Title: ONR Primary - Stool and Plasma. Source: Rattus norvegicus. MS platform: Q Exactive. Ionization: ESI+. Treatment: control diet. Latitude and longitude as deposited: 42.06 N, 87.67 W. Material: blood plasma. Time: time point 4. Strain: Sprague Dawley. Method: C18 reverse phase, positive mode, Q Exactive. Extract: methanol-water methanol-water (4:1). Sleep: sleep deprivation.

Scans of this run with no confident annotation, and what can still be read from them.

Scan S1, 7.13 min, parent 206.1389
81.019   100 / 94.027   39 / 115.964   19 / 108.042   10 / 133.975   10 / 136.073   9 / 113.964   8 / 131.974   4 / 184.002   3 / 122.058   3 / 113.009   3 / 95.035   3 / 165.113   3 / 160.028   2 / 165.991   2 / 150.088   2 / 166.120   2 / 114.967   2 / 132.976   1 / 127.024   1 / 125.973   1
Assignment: Ion formula probably C9H20NO4+. This ion alone may not settle the call.
Assigned peaks: 81.019 CH5O4+ loss of C8H15N

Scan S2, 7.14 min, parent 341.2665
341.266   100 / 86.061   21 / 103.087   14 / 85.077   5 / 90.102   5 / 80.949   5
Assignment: Composition C18H38NaO4+; not identified further. This ion alone may not settle the call.

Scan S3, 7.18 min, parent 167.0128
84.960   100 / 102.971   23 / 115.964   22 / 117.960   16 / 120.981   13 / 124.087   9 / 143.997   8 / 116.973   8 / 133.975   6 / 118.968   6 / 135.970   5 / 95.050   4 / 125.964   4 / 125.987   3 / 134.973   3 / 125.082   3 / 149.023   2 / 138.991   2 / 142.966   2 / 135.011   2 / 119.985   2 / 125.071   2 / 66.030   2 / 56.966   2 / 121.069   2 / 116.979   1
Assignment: Likely inorganic or metal-containing ion.
